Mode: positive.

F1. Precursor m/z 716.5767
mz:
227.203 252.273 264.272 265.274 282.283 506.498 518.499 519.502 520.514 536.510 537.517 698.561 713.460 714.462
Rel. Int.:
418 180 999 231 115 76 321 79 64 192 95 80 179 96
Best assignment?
Tentative composition C44H78NO6+. This scan alone may not settle the call. Much of the strong signal is not assigned to this ion. RT 571 s.

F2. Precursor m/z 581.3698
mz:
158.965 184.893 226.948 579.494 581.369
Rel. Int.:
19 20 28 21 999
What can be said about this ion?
Tentative composition C30H54NaO9+. Another ion of the same compound would help confirm this. RT 702 s.

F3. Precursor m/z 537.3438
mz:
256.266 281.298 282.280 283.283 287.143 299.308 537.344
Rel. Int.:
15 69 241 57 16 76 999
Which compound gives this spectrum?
Tentative composition C28H50NaO8+. Another ion of the same compound would help confirm this. RT 695 s.

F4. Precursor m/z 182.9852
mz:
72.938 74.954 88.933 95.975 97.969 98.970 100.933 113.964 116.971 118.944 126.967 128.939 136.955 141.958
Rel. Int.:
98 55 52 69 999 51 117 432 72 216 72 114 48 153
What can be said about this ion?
Likely inorganic or metal-containing ion. RT 740 s.

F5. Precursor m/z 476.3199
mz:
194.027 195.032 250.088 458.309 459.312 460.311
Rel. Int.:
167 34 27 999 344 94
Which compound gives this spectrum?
Losses from the precursor: H2O to 458.309. Fragment formulas: 458.309 C28H44NO2S+, 194.027 C9H8NO2S+. Tentative composition C28H46NO3S+. RT 518 s.

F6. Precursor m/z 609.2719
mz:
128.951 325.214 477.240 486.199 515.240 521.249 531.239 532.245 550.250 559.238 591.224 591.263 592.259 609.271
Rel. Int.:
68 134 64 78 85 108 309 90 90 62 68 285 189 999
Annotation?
Losses from the precursor: H2O to 591.263. Fragment formulas: 591.263 C35H35N4O5+, 531.239 C33H31N4O3+, 521.249 C33H33N2O4+, 515.240 C32H35O6+. Tentative composition C35H37N4O6+. Class: Tetrapyrroles and derivatives. RT 474 s.

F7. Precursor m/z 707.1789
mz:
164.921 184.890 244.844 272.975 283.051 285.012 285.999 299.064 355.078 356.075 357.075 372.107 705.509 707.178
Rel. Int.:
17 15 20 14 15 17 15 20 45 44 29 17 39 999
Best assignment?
Tentative composition C30H36NaO18+. This scan alone may not settle the call. RT 559 s.

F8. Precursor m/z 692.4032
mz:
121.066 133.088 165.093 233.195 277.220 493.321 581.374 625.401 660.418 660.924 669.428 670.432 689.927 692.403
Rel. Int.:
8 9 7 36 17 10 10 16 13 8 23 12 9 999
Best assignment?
Low-mass fragments fit 121.066 C8H9O+. No formula scored well. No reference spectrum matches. RT 534 s.

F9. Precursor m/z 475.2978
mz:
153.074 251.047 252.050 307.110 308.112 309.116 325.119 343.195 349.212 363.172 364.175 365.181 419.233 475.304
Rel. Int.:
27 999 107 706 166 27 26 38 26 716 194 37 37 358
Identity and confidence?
Likely formula C28H43O4P ([M+H]+, ion C28H44O4P+). Class: Organic phosphoric acids and derivatives. RT 467 s.
Structure candidates for C28H43O4P [M+H]+, most likely first: bis(2,4-ditert-butylphenyl) hydrogen phosphate, CC(C)(C)c1ccc(OP(=O)(O)Oc2ccc(C(C)(C)C)cc2C(C)(C)C)c(C(C)(C)C)c1: 30%; bis(2,6-ditert-butylphenyl) hydrogen phosphate, CC(C)(C)c1cccc(C(C)(C)C)c1OP(=O)(O)Oc1c(C(C)(C)C)cccc1C(C)(C)C: 7%; CC(C)(C)CC(C)(C)c1ccc(OP(=O)(O)Oc2ccc(C(C)(C)CC(C)(C)C)cc2)cc1: 4%; bis(3,5-ditert-butylphenyl) hydrogen phosphate, CC(C)(C)c1cc(OP(=O)(O)Oc2cc(C(C)(C)C)cc(C(C)(C)C)c2)cc(C(C)(C)C)c1: 3%; none of these: 56%

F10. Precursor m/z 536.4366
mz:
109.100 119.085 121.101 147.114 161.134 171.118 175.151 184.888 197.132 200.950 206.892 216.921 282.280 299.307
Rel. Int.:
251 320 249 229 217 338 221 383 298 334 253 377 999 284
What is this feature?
Low-mass fragments fit 171.118 C13H15+, 161.134 C12H17+. No formula scored well. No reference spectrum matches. RT 727 s.

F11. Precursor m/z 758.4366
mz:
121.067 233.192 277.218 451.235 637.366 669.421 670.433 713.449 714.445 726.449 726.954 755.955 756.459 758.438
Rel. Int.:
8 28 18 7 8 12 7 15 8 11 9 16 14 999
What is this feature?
Losses from the precursor: CO2 to 714.445. No formula scored well. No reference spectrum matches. RT 529 s.

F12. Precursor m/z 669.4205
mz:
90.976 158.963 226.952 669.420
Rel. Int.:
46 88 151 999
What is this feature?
Tentative composition C34H62NaO11+. Another ion of the same compound would help confirm this. RT 715 s.

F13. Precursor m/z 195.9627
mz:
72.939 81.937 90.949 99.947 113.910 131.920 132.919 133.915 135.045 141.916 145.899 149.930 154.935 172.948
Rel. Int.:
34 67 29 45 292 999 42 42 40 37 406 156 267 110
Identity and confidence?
Likely inorganic or metal-containing ion. RT 739 s.

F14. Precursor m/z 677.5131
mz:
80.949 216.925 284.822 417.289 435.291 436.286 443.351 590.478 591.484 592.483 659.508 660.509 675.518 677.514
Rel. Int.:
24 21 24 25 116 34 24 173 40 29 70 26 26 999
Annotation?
Losses from the precursor: H2O to 659.508. Likely formula C37H70N2O7 ([M+Na]+, ion C37H70N2NaO7+). RT 601 s.

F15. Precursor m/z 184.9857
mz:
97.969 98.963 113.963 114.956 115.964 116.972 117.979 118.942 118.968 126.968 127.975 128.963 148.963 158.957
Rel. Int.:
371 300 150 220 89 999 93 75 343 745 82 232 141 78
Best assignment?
Likely inorganic or metal-containing ion. RT 734 s.

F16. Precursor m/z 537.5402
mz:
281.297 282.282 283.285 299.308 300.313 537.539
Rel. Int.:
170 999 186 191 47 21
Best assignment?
Tentatively N-[2-(hexadecanoylamino)ethyl]hexadecanamide, CCCCCCCCCCCCCCCC(=O)NCCNC(=O)CCCCCCCCCCCCCCC or a related isomer (C34H68N2O2, [M+H]+). Class: Fatty Acyls. RT 679 s.
Structure candidates for C34H68N2O2 [M+H]+, most likely first: N-[2-(hexadecanoylamino)ethyl]hexadecanamide, CCCCCCCCCCCCCCCC(=O)NCCNC(=O)CCCCCCCCCCCCCCC: 68%; none of these: 32%

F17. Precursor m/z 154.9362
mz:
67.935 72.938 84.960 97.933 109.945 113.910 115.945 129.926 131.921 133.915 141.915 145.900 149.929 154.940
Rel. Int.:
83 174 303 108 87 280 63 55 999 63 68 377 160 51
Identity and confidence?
Likely inorganic or metal-containing ion. RT 738 s.

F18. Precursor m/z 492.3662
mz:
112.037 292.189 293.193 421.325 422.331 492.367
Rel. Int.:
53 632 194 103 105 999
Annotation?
Assigned ions: 422.331 C25H44NO4+, 292.189 C15H27NNaO3+. Likely formula C27H51NO5 ([M+Na]+, ion C27H51NNaO5+). RT 511 s.

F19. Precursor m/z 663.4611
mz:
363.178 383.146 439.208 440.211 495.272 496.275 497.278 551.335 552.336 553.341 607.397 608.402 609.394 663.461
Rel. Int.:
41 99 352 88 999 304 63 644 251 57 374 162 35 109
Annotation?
Losses from the precursor: C4H8 to 607.397. [M+H]+ of C42H63O4P, probably Tris(2,4-di-tert-butylphenyl)phosphate, CC(C)(C)c1ccc(OP(=O)(Oc2ccc(C(C)(C)C)cc2C(C)(C)C)Oc2ccc(C(C)(C)C)cc2C(C)(C)C)c(C(C)(C)C)c1. Much of the strong signal is not assigned to this ion. RT 654 s.

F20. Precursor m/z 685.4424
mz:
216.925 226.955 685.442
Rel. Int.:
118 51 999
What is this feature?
The ion is C42H63NaO4P+. Another ion of the same compound would help confirm this. RT 638 s.

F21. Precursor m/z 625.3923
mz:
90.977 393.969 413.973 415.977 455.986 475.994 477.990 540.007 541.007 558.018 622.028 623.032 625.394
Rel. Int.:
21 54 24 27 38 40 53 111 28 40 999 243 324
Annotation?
The ion is C32H58NaO10+. Another ion of the same compound would help confirm this. Much of the strong signal is not assigned to this ion. RT 721 s.

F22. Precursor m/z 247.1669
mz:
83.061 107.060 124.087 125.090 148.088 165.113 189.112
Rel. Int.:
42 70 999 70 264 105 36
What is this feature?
Tentative composition C12H19N6+. RT 728 s.

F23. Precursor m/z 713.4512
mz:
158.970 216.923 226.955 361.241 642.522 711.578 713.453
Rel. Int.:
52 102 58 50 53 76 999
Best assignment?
Tentative composition C36H66NaO12+. Another ion of the same compound would help confirm this. RT 667 s.

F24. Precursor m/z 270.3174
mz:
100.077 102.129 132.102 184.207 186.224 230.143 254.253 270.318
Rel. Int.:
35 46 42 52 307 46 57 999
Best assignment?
The ion is C18H40N+. This scan alone may not settle the call. RT 667 s.

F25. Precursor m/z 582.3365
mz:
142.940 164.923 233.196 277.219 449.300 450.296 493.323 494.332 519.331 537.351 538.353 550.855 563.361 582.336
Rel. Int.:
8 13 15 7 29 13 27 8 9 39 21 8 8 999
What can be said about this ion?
Losses from the precursor: C5H8O4 to 450.296. No formula scored well. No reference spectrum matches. RT 544 s.

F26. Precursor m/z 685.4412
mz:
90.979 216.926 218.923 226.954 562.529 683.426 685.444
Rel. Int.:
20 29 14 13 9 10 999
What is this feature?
Tentative composition C42H63NaO4P+. Another ion of the same compound would help confirm this. RT 650 s.

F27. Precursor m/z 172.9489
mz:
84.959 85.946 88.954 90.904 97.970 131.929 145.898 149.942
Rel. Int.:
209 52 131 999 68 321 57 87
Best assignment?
Likely inorganic or metal-containing ion. RT 737 s.

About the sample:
Species: Homo sapiens
Mass spectrometer: maXis
Preparation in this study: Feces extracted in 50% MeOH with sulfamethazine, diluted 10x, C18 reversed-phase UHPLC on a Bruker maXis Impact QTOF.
Sample: extract: 50% methanol; clinical group: HIV infection with opioid and methamphetamine addiction; material: feces; method: C18 RP-UHPLC, Bruker maXis Impact; treatment: with buffer
Dataset: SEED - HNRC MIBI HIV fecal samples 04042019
